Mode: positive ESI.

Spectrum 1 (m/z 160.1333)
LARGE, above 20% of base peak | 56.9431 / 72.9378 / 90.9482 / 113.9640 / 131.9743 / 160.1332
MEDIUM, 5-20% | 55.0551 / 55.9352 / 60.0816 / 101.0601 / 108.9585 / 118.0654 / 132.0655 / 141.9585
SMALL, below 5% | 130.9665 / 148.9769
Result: Assigned ions: 101.0601 C5H9O2+, 60.0816 C3H10N+, 55.0551 C4H7+. Tentative composition C8H18NO2+. Much of the strong signal is not assigned to this ion. Retention time: 248 s.

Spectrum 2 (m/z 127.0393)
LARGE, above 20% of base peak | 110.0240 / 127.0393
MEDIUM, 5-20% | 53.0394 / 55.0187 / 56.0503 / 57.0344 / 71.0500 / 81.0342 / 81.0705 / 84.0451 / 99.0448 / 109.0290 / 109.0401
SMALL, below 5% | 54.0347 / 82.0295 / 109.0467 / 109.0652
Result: Assigned ions: 81.0342 C5H5O+, 71.0500 C4H7O+, 55.0187 C3H3O+, 53.0394 C4H5+. Ion formula C6H7O3+; adduct and structure open. Retention time: 258 s.

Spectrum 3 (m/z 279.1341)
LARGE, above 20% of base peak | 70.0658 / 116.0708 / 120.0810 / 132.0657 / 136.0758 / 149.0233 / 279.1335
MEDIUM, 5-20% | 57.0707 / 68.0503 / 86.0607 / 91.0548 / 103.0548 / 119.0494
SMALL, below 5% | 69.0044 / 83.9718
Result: Peaks explained: 136.0758 C8H10NO+, 132.0657 C5H10NO3+, 120.0810 C8H10N+, 116.0708 C5H10NO2+. [M+H]+ of C14H18N2O4; probably tyrosyl-proline, NC(Cc1ccc(O)cc1)C(=O)N1CCCC1C(=O)O or a near isomer. Likely class: Carboxylic acids and derivatives. (p = 0.72). Retention time: 265 s.
Chance of each structure for C14H18N2O4 [M+H]+: tyrosyl-proline, NC(Cc1ccc(O)cc1)C(=O)N1CCCC1C(=O)O, p=33%; NC(Cc1ccccc1)C(=O)N1CC(O)CC1C(=O)O, p=12%; not listed, p=55%

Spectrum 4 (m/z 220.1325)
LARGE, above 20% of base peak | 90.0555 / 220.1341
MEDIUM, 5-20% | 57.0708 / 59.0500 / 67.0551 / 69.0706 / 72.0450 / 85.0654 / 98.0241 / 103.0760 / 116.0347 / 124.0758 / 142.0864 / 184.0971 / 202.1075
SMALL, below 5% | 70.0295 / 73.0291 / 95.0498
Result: Tentative formulas, best first: C13H18NO2+, score 0.36. Retention time: 268 s.

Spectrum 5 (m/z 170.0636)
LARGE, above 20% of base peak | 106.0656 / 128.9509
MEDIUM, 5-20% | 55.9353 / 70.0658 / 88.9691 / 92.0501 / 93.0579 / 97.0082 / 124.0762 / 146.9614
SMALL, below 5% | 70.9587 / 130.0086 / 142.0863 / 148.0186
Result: Main product ions: 124.0762 C7H10NO+, 106.0656 C7H8N+, 92.0501 C6H6N+, 70.0658 C4H8N+. C8H12NOS+; most likely C8H11NOS as [M+H]+. No structure assigned. (p = 0.71). Retention time: 269 s.
Chance of each structure for C8H11NOS [M+H]+: ristianol, OCCSCc1ccncc1, p=22%; not listed, p=78%

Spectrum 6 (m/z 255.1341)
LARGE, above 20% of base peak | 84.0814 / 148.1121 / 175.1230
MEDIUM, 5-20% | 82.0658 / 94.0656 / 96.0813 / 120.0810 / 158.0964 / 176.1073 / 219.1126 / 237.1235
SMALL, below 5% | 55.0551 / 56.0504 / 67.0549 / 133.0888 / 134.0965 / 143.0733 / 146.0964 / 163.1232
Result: Fragments: 237.1235 C12H17N2O3+, 175.1230 C11H15N2+, 148.1121 C10H14N+, 84.0814 C5H10N+. [M+H]+ of C12H18N2O4, probably pyrraline, NC(CCCCn1c(C=O)ccc1CO)C(=O)O. Likely class: Carboxylic acids and derivatives. (p = 0.70). Retention time: 270 s.
Chance of each structure for C12H18N2O4 [M+H]+: pyrraline, NC(CCCCn1c(C=O)ccc1CO)C(=O)O, p=70%; NC(CCCCc1cc(CO)[nH]c1C=O)C(=O)O, p=4%; not listed, p=26%

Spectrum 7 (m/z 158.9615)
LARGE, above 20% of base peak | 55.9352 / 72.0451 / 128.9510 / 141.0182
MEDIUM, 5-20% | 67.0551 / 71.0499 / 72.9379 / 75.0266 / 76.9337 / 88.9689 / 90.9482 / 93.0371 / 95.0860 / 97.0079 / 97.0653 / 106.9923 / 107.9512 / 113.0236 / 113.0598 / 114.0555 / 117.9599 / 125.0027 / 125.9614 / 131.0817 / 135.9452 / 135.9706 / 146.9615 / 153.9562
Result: Likely iron adduct ion: FeC3H5NO3+. (p = 0.97). Retention time: 270 s.

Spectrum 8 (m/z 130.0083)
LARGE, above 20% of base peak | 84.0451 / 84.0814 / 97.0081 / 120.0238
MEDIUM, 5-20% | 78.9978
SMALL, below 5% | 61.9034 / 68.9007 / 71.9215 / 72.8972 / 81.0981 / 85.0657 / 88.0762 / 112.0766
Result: Likely aluminium adduct ion: AlC3H5NO3+. (p = 0.52). Retention time: 273 s.

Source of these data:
Species: Mus musculus domesticus
Acquired on: Q Exactive
Material: serum
Data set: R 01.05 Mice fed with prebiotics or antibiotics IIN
